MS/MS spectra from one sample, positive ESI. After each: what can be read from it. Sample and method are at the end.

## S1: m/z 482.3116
57.0706 / 11 (C4H9+)
74.0970 / 100 (C4H12N+)
219.8039 / 17
229.0710 / 4
332.7572 / 4
Call: Best ion formula, uncertain: C26H44NO7+. This ion alone may not settle the call. Eluted at 8.9 min.

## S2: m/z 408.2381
54.9760 / 3
57.0705 / 12 (C4H9+)
74.0686 / 4
74.0970 / 100 (C4H12N+)
90.8985 / 4
172.9348 / 4
303.3270 / 7
365.0021 / 4
Call: Best ion formula, uncertain: C22H34NO6+. Eluted at 8.9 min.

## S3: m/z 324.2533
57.0704 / 12 (C4H9+)
63.2705 / 6
74.0971 / 100 (C4H12N+)
126.2630 / 5
218.4937 / 6
224.5181 / 13
280.4995 / 6
Call: Composition C19H34NO3+; not identified further. Eluted at 9.1 min.

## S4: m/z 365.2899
57.0706 / 19 (C4H9+)
59.0499 / 100 (C3H7O+)
74.0972 / 12
86.0606 / 6
115.1123 / 5 (C7H15O+)
152.9525 / 5
181.0646 / 10
248.1075 / 21
265.1334 / 8
266.0940 / 6
Call: Ion C19H41O6+, likely [M+H]+ of C19H40O6; structure open. Class: Organooxygen compounds. Eluted at 9.1 min.
Structure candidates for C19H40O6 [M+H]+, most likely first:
5,8,11,14-tetramethyl-4,7,10,13,16-pentaoxaicosan-2-ol, CCCCOCC(C)OCC(C)OCC(C)OCC(C)OCC(C)O, p=0.18
CCCCOC(C)COC(C)COC(C)COC(C)COC(C)CO, p=0.08
none of these, p=0.74

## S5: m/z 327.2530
57.0705 / 15 (C4H9+)
69.0704 / 15 (C5H9+)
81.0704 / 14 (C6H9+)
85.1018 / 15 (C6H13+)
95.0858 / 18 (C7H11+)
98.9846 / 100
113.0962 / 17 (C7H13O+)
121.1013 / 27 (C9H13+)
139.1118 / 24 (C9H15O+)
277.2162 / 15 (C18H29O2+)
Call: Ion C19H35O4+, likely [M+H]+ of C19H34O4; structure open. Eluted at 9.1 min.

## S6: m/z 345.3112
57.0705 / 9 (C4H9+)
74.0971 / 100 (C4H12N+)
95.0859 / 9 (C7H11+)
101.0599 / 9 (C5H9O2+)
105.0700 / 6 (C8H9+)
111.0442 / 11 (C6H7O2+)
121.1015 / 7 (C9H13+)
157.1013 / 8 (C12H13+)
217.8137 / 20
217.8391 / 8
Call: Best ion formula, uncertain: C19H41N2O3+. A better scan would help confirm this. Eluted at 9.2 min.

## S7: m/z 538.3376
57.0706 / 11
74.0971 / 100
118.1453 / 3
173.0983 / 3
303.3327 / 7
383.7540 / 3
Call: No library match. Ranked ion formulas (unconfirmed): C29H48NO8+, score 0.33. Small ions: 74.0971 C4H12N+. Eluted at 9.4 min.

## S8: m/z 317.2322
69.0705 / 100 (C5H9+)
93.0707 / 12 (C7H9+)
95.0860 / 13 (C7H11+)
97.0653 / 29 (C6H9O+)
107.0858 / 12 (C8H11+)
115.0756 / 99 (C6H11O2+)
135.1170 / 16 (C10H15+)
153.1275 / 18 (C10H17O+)
218.0666 / 17
218.0920 / 12
Call: Ion C17H33O5+, likely [M+H]+ of C17H32O5; structure open. Eluted at 9.5 min.
Structure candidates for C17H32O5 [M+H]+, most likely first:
CCCCCCCC(O)C(C)C(=O)OC(C(=O)OC)C(C)C, p=0.10
CCCCCC1OC(C(C)OCC2COC(C)(C)O2)CC1O, p=0.03
none of these, p=0.87

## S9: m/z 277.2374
55.0549 / 5 (C4H7+)
57.0706 / 27 (C4H9+)
71.0862 / 42 (C5H11+)
85.1018 / 24 (C6H13+)
89.0602 / 100
93.0700 / 6 (C7H9+)
119.0853 / 5 (C9H11+)
133.0861 / 5
151.0970 / 7 (C6H15O4+)
171.1168 / 6
Call: [M+H]+ of C15H32O4; best candidate, uncertain: 2-[2-(2-nonoxyethoxy)ethoxy]ethanol, CCCCCCCCCOCCOCCOCCO. Class: Organooxygen compounds. Eluted at 9.6 min.
Structure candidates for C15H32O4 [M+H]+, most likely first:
2-[2-(2-nonoxyethoxy)ethoxy]ethanol, CCCCCCCCCOCCOCCOCCO, p=0.56
none of these, p=0.44

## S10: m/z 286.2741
69.0706 / 26 (C5H9+)
81.0705 / 22 (C6H9+)
83.0861 / 19 (C6H11+)
95.0860 / 36 (C7H11+)
109.1016 / 29 (C8H13+)
121.1015 / 22 (C9H13+)
135.1170 / 23 (C10H15+)
191.1795 / 26 (C14H23+)
208.2061 / 30 (C14H26N+)
254.2115 / 100
Call: Best ion formula, uncertain: C17H36NO2+. Eluted at 9.6 min.

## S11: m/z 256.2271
55.0550 / 32 (C4H7+)
67.0550 / 45 (C5H7+)
69.0705 / 72 (C5H9+)
81.0705 / 64 (C6H9+)
83.0861 / 54 (C6H11+)
95.0860 / 100 (C7H11+)
97.1017 / 44 (C7H13+)
109.1016 / 48 (C8H13+)
121.1015 / 27 (C9H13+)
123.1172 / 22 (C9H15+)
Call: Ion C15H30NO2+, likely [M+NH4]+ of C15H26O2; structure open. Eluted at 9.8 min.

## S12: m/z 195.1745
57.0706 / 38 (C4H9+)
81.0703 / 3
83.0498 / 3
89.0602 / 4
95.0495 / 4 (C6H7O+)
121.1011 / 5 (C9H13+)
139.1118 / 100 (C9H15O+)
167.0704 / 5
180.0936 / 3
195.1745 / 45 (C13H23O+ precursor)
Call: Ion C13H23O+, likely [M+H]+ of C13H22O; structure open. Eluted at 9.8 min.

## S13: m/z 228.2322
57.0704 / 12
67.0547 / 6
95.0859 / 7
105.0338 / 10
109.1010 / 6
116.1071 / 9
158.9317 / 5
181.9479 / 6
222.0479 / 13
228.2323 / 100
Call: Best ion formula, uncertain: C14H30NO+. Eluted at 10.0 min.

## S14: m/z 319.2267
69.0704 / 16 (C5H9+)
81.0703 / 16 (C6H9+)
95.0858 / 16 (C7H11+)
109.1013 / 23 (C8H13+)
149.0959 / 15 (C10H13O+)
165.1273 / 22 (C11H17O+)
255.2106 / 38 (C19H27+)
273.2209 / 21
301.2154 / 15
319.2269 / 100 (C20H31O3+ precursor)
Call: Ion C20H31O3+, likely [M+H]+ of C20H30O3; structure open. Eluted at 10.0 min.

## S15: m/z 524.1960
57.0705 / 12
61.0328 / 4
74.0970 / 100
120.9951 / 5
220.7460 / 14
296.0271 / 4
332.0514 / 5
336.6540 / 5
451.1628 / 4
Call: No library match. Formula: undetermined. Small ions: 74.0970 C4H12N+, 57.0705 C4H9+. Eluted at 10.1 min.

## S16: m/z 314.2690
57.0707 / 19 (C4H9+)
67.0548 / 21 (C5H7+)
81.0704 / 34 (C6H9+)
83.0860 / 28 (C6H11+)
95.0859 / 37 (C7H11+)
97.1017 / 19 (C7H13+)
109.1016 / 22 (C8H13+)
130.1592 / 20 (C8H20N+)
219.2100 / 19
282.2429 / 100 (C17H32NO2+)
Call: Ion C18H36NO3+, likely [M+H]+ of C18H35NO3; structure open. Eluted at 10.2 min.

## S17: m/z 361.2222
57.0706 / 10 (C4H9+)
74.0969 / 8
80.9487 / 5
95.0854 / 5 (C7H11+)
97.0656 / 4 (C6H9O+)
119.0859 / 5 (C9H11+)
129.0185 / 100 (C5H5O4+)
139.0035 / 6
185.0815 / 36 (C9H13O4+)
303.3316 / 9
Call: [M+H]+ of C18H32O7, probably Tributyl citrate, CCCCOC(=O)CC(O)(CC(=O)OCCCC)C(=O)OCCCC. Class: Carboxylic acids and derivatives. Eluted at 10.2 min.
Structure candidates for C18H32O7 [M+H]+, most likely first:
Tributyl citrate, CCCCOC(=O)CC(O)(CC(=O)OCCCC)C(=O)OCCCC, p=0.80
tris(2-methylpropyl) 2-hydroxypropane-1,2,3-tricarboxylate, CC(C)COC(=O)CC(O)(CC(=O)OCC(C)C)C(=O)OCC(C)C, p=0.05
none of these, p=0.15

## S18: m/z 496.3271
57.0705 / 14 (C4H9+)
74.0970 / 100 (C4H12N+)
82.9455 / 7
89.0599 / 15
142.9379 / 6
218.7846 / 10
218.8090 / 15
269.0782 / 7
277.1216 / 6
303.3375 / 6
Call: Best ion formula, uncertain: C27H46NO7+. This ion alone may not settle the call. Eluted at 10.4 min.

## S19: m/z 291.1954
57.0706 / 78 (C4H9+)
80.9483 / 12
85.0655 / 5 (C5H9O+)
109.1017 / 4
119.0866 / 5 (C9H11+)
147.0441 / 92 (C9H7O2+)
179.0703 / 42 (C10H11O3+)
203.1067 / 100 (C13H15O2+)
235.1328 / 21 (C14H19O3+)
259.1693 / 41 (C17H23O2+)
Call: [M+H]+ of C18H26O3; best candidate, uncertain: COC(=O)C=Cc1cc(C(C)(C)C)c(O)c(C(C)(C)C)c1. Class: Cinnamic acids and derivatives. Eluted at 10.4 min.
Structure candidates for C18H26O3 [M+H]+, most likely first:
COC(=O)C=Cc1cc(C(C)(C)C)c(O)c(C(C)(C)C)c1, p=0.55
COC(=O)C=Cc1cc(C(C)(C)C)cc(C(C)(C)C)c1O, p=0.09
none of these, p=0.36

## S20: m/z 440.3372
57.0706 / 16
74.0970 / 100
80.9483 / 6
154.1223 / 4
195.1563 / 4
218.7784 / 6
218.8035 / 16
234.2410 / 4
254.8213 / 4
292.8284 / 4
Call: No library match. Ranked ion formulas (unconfirmed): C25H46NO5+, score 0.21. Small ions: 74.0970 C4H12N+. Eluted at 10.5 min.

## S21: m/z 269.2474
55.0549 / 33 (C4H7+)
57.0706 / 56 (C4H9+)
69.0706 / 77 (C5H9+)
81.0704 / 48 (C6H9+)
83.0861 / 69 (C6H11+)
95.0860 / 43 (C7H11+)
97.1017 / 39 (C7H13+)
121.1016 / 42 (C9H13+)
135.1168 / 47 (C10H15+)
142.9386 / 100
Call: Composition C17H33O2+; not identified further. Class: Fatty Acyls. Eluted at 10.5 min.
Structure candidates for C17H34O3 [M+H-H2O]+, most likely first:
methyl 7-hydroxyhexadecanoate, CCCCCCCCCC(O)CCCCCC(=O)OC, p=0.07
methyl 10-hydroxyhexadecanoate, CCCCCCC(O)CCCCCCCCC(=O)OC, p=0.07
methyl 8-hydroxyhexadecanoate, CCCCCCCCC(O)CCCCCCC(=O)OC, p=0.06
methyl 6-hydroxyhexadecanoate, CCCCCCCCCCC(O)CCCCC(=O)OC, p=0.05
methyl 9-hydroxyhexadecanoate, CCCCCCCC(O)CCCCCCCC(=O)OC, p=0.03
none of these, p=0.72

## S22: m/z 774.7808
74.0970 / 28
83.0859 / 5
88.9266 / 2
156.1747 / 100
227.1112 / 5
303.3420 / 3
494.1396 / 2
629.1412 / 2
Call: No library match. Formula: undetermined. Small ions: 156.1747 C10H22N+, 83.0859 C6H11+, 74.0970 C4H12N+. Eluted at 11.1 min.

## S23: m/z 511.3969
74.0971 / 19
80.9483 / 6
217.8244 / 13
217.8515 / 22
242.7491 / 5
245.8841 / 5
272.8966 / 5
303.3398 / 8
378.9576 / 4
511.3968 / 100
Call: Composition C28H56NaO6+; not identified further. This ion alone may not settle the call. Eluted at 11.4 min.

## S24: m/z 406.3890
57.0706 / 8 (C4H9+)
74.0970 / 100
75.1003 / 6
80.9485 / 6
219.7954 / 11
219.8214 / 18
303.3478 / 6
Call: Best ion formula, uncertain: C23H52NO4+. A better scan would help confirm this. Eluted at 11.5 min.

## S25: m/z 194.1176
58.0658 / 24 (C3H8N+)
80.9481 / 5
102.0221 / 4
112.0067 / 3
130.0168 / 27
135.0441 / 72 (C8H7O2+)
138.9568 / 3
148.0270 / 10
153.0328 / 3
194.1178 / 100 (C11H16NO2+ precursor)
Call: Best ion formula, uncertain: C11H16NO2+. Eluted at 14.0 min.
Structure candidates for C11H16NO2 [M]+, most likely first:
(4-carboxyphenyl)methyl-trimethylazanium, C[N+](C)(C)Cc1ccc(C(=O)O)cc1, p=0.26
none of these, p=0.74

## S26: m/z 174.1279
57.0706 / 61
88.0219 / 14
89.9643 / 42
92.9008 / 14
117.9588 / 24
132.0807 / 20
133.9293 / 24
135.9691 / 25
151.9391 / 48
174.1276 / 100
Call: Best ion formula, uncertain: C12H16N+. Some main peaks are unassigned, so the spectrum may be mixed. Eluted at 14.4 min.

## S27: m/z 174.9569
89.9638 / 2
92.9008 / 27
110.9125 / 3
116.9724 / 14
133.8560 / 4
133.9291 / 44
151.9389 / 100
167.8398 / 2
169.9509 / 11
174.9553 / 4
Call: Reads as inorganic or metal-containing ion. Eluted at 14.4 min.

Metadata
Source given for the study: environmental samples
Instrument: Q Exactive
Preparation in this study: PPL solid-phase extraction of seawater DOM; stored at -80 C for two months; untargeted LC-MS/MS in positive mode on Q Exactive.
Setting: CTD cast seawater
Method: LC-MS/MS positive mode, Q Exactive
Material: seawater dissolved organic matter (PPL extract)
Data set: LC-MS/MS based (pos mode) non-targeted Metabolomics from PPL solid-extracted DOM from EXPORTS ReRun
